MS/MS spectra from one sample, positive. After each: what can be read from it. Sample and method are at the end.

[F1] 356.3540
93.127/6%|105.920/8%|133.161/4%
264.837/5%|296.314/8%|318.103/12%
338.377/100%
Ion formula probably C22H46NO2+. Some main peaks are unassigned, so the spectrum may be mixed. Retention time: 619 s.

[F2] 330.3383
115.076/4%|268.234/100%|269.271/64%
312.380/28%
Ion formula probably C20H44NO2+. Some main peaks are unassigned, so the spectrum may be mixed. Retention time: 619 s.

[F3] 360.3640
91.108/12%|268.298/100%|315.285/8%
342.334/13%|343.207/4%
Ion formula probably C25H46N+. Retention time: 619 s.

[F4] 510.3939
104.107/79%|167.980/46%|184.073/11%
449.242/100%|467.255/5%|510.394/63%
Ion formula probably C26H57NO6P+. This scan alone may not settle the call. Retention time: 622 s.

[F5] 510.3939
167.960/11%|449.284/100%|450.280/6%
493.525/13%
Ion formula probably C26H57NO6P+. Some main peaks are unassigned, so the spectrum may be mixed. Retention time: 622 s.

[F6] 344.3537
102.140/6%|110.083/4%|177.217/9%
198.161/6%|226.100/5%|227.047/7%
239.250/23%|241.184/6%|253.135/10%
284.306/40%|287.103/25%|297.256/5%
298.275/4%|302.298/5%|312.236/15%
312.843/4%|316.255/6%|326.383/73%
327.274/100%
Ion formula probably C21H46NO2+. Some main peaks are unassigned, so the spectrum may be mixed. Retention time: 624 s.

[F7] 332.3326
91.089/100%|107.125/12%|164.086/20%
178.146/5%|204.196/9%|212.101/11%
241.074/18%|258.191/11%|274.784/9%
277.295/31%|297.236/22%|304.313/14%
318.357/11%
Ion formula probably C23H42N+. This scan alone may not settle the call. Some main peaks are unassigned, so the spectrum may be mixed. Retention time: 624 s.

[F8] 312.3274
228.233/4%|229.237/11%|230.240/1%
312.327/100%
Ion formula probably C20H42NO+. Another ion of the same compound would help confirm this. Retention time: 624 s.

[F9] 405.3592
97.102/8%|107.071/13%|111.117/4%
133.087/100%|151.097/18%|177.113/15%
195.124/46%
C23H49O5+; most likely C23H48O5 as [M+H]+. No structure assigned. Retention time: 626 s.
Chance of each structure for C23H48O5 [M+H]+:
  2-[2-[2-(2-pentadecoxyethoxy)ethoxy]ethoxy]ethanol, CCCCCCCCCCCCCCCOCCOCCOCCOCCO 30%
  none of these 70%
Peak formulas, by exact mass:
  97.102 C7H13+
  107.071 C4H11O3+
  111.117 C8H15+
  151.097 C6H15O4+
  195.124 C8H19O5+

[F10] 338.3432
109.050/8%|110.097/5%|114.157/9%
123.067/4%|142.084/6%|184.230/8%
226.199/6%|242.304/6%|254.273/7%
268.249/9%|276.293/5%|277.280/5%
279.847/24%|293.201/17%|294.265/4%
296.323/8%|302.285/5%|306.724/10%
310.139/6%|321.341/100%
Ion formula probably C22H44NO+. Retention time: 627 s.
Peak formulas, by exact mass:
  110.097 C7H12N+

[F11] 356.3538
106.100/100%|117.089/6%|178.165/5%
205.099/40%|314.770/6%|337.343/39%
The ion is C22H46NO2+. Some main peaks are unassigned, so the spectrum may be mixed. Retention time: 628 s.

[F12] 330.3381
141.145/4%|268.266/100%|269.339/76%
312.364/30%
The ion is C20H44NO2+. This scan alone may not settle the call. Some main peaks are unassigned, so the spectrum may be mixed. Retention time: 629 s.

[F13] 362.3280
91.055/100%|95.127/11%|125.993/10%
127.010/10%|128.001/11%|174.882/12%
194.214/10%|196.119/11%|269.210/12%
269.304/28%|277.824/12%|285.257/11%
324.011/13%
Ion formula probably C20H44NO4+. This scan alone may not settle the call. Retention time: 630 s.

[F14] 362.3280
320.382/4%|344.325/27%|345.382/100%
Ion formula probably C20H44NO4+. Another ion of the same compound would help confirm this. Some main peaks are unassigned, so the spectrum may be mixed. Retention time: 631 s.

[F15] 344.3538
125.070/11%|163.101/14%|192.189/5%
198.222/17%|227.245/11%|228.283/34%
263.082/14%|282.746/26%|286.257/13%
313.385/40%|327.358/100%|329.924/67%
Ion formula probably C21H46NO2+. Some main peaks are unassigned, so the spectrum may be mixed. Retention time: 636 s.

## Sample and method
Source: Homo sapiens
Mass spectrometer: LTQ Orbitrap Velos
Run details: time: 48 h; treatment: GFP plasmid; strain: HEK293T; material: cells
Title: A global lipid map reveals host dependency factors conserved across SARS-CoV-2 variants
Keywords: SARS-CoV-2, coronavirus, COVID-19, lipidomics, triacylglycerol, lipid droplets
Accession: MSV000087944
